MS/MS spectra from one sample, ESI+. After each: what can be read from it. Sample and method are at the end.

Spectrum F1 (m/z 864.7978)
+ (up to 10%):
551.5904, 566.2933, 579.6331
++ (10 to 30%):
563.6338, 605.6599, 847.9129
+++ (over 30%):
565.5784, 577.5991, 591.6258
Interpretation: Composition C54H106NO6+; not identified further. A better scan would help confirm this. Retention time: 28.6 min.

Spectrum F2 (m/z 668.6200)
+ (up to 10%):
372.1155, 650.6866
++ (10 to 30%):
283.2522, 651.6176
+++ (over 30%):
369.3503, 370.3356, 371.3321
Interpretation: Ion formula probably C41H82NO5+. A better scan would help confirm this. Much of the strong signal is not assigned to this ion. Retention time: 28.6 min.

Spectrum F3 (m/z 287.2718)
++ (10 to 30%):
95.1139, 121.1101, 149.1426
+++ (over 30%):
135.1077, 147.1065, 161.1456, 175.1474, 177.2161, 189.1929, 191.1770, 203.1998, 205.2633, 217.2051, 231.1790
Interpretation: Composition C21H35+; not identified further. A better scan would help confirm this. Much of the strong signal is not assigned to this ion. Retention time: 28.6 min.

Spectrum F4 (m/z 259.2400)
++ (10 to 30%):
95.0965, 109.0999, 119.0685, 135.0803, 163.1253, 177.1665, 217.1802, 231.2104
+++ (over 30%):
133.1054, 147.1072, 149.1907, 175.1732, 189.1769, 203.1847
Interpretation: Composition C19H31+; not identified further. A better scan would help confirm this. Much of the strong signal is not assigned to this ion. Retention time: 28.7 min.

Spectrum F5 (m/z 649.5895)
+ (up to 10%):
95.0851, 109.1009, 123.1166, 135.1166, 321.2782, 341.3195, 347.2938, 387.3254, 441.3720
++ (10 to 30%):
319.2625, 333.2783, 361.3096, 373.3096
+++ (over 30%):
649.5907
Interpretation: Ion formula probably C45H77O2+. Estimated probability 0.77. Retention time: 28.7 min.
Peak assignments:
  95.0851 C7H11+
  109.1009 C8H13+
  123.1166 C9H15+
  135.1166 C10H15+
  319.2625 C21H35O2+
  321.2782 C21H37O2+
  333.2783 C22H37O2+
  341.3195 C25H41+
  347.2938 C23H39O2+
  361.3096 C24H41O2+
  373.3096 C25H41O2+
  387.3254 C26H43O2+
  441.3720 C30H49O2+
  649.5907 precursor

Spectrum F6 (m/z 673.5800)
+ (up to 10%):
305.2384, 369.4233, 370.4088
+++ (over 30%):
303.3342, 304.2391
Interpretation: Ion formula probably C45H76NaO2+. What was isolated is the M+2 isotope of that ion. Retention time: 28.7 min.

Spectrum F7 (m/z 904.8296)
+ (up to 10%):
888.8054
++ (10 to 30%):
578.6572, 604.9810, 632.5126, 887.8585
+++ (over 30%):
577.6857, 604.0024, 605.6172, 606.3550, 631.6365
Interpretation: Ion formula probably C57H110NO6+. Retention time: 28.7 min.

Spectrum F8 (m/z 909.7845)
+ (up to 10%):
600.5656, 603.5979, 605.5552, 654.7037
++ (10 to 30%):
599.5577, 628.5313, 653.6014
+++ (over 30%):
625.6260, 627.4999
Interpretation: Composition C57H106NaO6+; not identified further. A better scan would help confirm this. Retention time: 28.8 min.

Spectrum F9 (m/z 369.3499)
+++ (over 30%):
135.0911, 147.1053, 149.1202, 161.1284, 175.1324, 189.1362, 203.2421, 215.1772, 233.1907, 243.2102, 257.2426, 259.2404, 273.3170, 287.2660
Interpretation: Ion formula probably C27H45+. Much of the strong signal is not assigned to this ion. Retention time: 28.8 min.

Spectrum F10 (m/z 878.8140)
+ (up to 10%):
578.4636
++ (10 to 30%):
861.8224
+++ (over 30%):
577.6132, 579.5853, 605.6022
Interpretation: Composition C55H108NO6+; not identified further. A better scan would help confirm this. Retention time: 28.9 min.

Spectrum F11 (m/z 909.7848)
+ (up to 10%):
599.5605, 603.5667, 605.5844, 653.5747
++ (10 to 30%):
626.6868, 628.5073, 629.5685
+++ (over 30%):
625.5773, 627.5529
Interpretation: C57H106NaO6+; most likely C57H106O6 as [M+Na]+. No structure assigned. Likely class: Glycerolipids. A better scan would help confirm this. Estimated probability 0.89. Retention time: 28.9 min.
Peak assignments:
  599.5605 C37H75O5+
  603.5667 C38H76NaO3+
  625.5773 C39H77O5+
  627.5529 C38H75O6+
  629.5685 C38H77O6+

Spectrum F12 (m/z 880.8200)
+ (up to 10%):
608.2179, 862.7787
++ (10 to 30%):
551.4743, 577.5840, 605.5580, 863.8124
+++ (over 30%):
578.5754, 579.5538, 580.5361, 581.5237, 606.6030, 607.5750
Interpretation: Ion formula probably C55H108NO6+. What was isolated is the M+2 isotope of that ion. Retention time: 28.9 min.

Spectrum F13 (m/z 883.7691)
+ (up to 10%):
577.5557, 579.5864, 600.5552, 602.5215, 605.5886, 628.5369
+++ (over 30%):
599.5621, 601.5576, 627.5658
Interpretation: C55H104NaO6+; most likely C55H104O6 as [M+Na]+. No structure assigned. Likely class: Glycerolipids. A better scan would help confirm this. Estimated probability 0.91. Retention time: 28.9 min.
Peak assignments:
  577.5557 C38H73O3+
  579.5864 C42H75+
  599.5621 C37H75O5+
  627.5658 C40H76NaO3+

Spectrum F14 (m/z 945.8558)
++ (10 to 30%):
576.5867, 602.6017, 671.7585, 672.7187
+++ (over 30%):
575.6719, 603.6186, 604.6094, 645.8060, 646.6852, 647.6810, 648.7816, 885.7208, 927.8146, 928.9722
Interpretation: Ion formula probably C59H113N2O6+. This ion alone may not settle the call. Retention time: 29.0 min.

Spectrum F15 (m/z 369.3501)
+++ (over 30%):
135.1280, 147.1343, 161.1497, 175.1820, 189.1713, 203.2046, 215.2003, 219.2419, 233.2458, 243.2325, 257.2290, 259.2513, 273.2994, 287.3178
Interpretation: Composition C27H45+; not identified further. A better scan would help confirm this. Much of the strong signal is not assigned to this ion. Retention time: 29.0 min.

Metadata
MS platform: LTQ Velos ETD
Method: LC-MS/MS lipidomics, positive mode
Run type: pooled QC
Dataset: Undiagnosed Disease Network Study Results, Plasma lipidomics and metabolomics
